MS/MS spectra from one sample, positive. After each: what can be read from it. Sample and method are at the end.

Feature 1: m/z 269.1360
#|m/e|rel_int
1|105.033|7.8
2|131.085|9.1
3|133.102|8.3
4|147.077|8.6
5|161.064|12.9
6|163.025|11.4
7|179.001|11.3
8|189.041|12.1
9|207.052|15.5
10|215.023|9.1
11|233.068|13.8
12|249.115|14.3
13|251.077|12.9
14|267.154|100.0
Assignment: Ion formula probably C14H21O5+. A better scan would help confirm this. Some main peaks are unassigned, so the spectrum may be mixed. RT 3.2 min.

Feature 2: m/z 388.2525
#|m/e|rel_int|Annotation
1|89.059|100.0|C4H9O2+
2|90.064|4.9|
3|105.031|9.0|C7H5O+
4|107.068|5.6|C4H11O3+
5|123.078|3.6|
6|133.085|93.7|C6H13O3+
7|134.088|8.5|
8|149.060|3.9|
9|177.112|26.9|C8H17O4+
10|233.073|4.1|
11|239.150|4.4|C10H23O6+
12|283.178|4.0|
13|371.222|9.1|C16H35O9+
14|386.168|5.4|
Assignment: Likely Octaethylene glycol, OCCOCCOCCOCCOCCOCCOCCOCCO (C16H34O9, [M+NH4]+). Likely class: Organooxygen compounds. Estimated probability 0.87. RT 2.8 min.
Candidates for C16H34O9 [M+NH4]+, with the chance of each: Octaethylene glycol, OCCOCCOCCOCCOCCOCCOCCOCCO: 87%; not listed: 13%

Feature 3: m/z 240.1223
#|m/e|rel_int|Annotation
1|83.036|4.2|
2|95.047|3.4|
3|99.043|2.7|
4|105.031|11.6|C7H5O+
5|111.030|8.6|
6|119.086|2.7|
7|126.054|100.0|C6H8NO2+
8|127.057|8.4|
9|138.054|2.6|
10|149.096|4.0|C10H13O+
11|163.074|5.4|C10H11O2+
12|215.020|2.6|
13|215.055|2.3|
14|240.122|32.7|precursor
Assignment: Ion C12H18NO4+, likely [M+H]+ of C12H17NO4; structure open. Estimated probability 0.74. RT 2.8 min.

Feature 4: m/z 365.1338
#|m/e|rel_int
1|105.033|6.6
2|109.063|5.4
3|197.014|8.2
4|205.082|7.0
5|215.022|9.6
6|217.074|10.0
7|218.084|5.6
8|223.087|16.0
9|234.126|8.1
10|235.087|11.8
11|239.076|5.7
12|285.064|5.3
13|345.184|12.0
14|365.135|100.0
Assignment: Ion formula probably C20H22NaO5+. A better scan would help confirm this. RT 3.1 min.

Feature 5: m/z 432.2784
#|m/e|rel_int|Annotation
1|87.044|6.7|C4H7O2+
2|89.059|85.6|C4H9O2+
3|105.032|8.4|C7H5O+
4|133.085|100.0|C6H13O3+
5|134.088|8.3|
6|149.059|8.1|C9H9O2+
7|151.038|16.2|C8H7O3+
8|177.111|33.4|C8H17O4+
9|184.075|5.4|C12H10NO+
10|231.050|6.5|
11|249.064|12.7|
12|303.085|9.7|
13|371.228|4.1|C16H35O9+
14|415.254|11.2|C18H39O10+
Assignment: Likely Nonaethylene glycol, OCCOCCOCCOCCOCCOCCOCCOCCOCCO (C18H38O10, [M+NH4]+). Likely class: Organooxygen compounds. Estimated probability 0.84. RT 3.0 min.
Candidates for C18H38O10 [M+NH4]+, with the chance of each: Nonaethylene glycol, OCCOCCOCCOCCOCCOCCOCCOCCOCCO: 84%; not listed: 16%

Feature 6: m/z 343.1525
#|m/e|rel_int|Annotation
1|105.033|90.1|C7H5O+
2|106.036|8.8|
3|149.009|2.5|
4|149.061|3.4|
5|163.075|100.0|C10H11O2+
6|164.078|4.4|
7|175.030|2.2|
8|181.049|15.6|C9H9O4+
9|182.053|2.1|
10|183.104|2.0|
11|203.059|2.2|
12|215.056|3.7|
13|229.077|2.3|
14|341.192|6.4|
Assignment: [M+H]+ of C20H22O5; best candidate, uncertain: Di(propylene glycol) dibenzoate, CC(COCC(C)OC(=O)c1ccccc1)OC(=O)c1ccccc1. Likely class: Benzene and substituted derivatives. Estimated probability 0.59. RT 2.9 min.
Candidates for C20H22O5 [M+H]+, with the chance of each: Di(propylene glycol) dibenzoate, CC(COCC(C)OC(=O)c1ccccc1)OC(=O)c1ccccc1: 59%; 2-(2-benzoyloxypropoxy)propyl benzoate, CC(COC(=O)c1ccccc1)OCC(C)OC(=O)c1ccccc1: 11%; 3-(3-benzoyloxypropoxy)propyl benzoate, O=C(OCCCOCCCOC(=O)c1ccccc1)c1ccccc1: 10%; 2-(1-benzoyloxypropan-2-yloxy)propyl benzoate, CC(COC(=O)c1ccccc1)OC(C)COC(=O)c1ccccc1: 9%; not listed: 11%

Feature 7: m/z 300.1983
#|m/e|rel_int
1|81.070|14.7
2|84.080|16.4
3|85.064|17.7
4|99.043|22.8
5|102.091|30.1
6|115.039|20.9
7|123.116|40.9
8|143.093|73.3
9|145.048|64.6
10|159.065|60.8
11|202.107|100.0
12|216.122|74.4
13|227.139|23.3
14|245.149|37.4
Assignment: Small ions: 84.080 C5H10N+. Commonly read as 84.080 (lysine or pipecolate immonium), though other structures fit. RT 2.9 min.

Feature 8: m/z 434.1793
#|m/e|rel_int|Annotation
1|123.043|13.4|C7H7O2+
2|139.038|12.7|C7H7O3+
3|147.043|10.3|C9H7O2+
4|151.038|71.9|C8H7O3+
5|152.042|5.1|
6|163.038|4.1|C9H7O3+
7|165.054|10.3|C9H9O3+
8|173.059|3.7|
9|181.048|8.6|C9H9O4+
10|193.048|8.6|C10H9O4+
11|207.063|8.4|C11H11O4+
12|285.075|6.3|C16H13O5+
13|303.085|100.0|C16H15O6+
14|304.088|13.8|
Assignment: Ion formula probably C22H28NO8+. Estimated probability 0.66. RT 2.8 min.

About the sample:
Organism: Homo sapiens
Instrument: maXis
Preparation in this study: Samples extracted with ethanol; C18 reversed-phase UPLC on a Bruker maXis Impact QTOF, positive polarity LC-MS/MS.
Material: oral cavity swab
Clinical group: healthy late preterm infant
Method: C18 RP-UPLC maXis Impact positive mode
Keywords: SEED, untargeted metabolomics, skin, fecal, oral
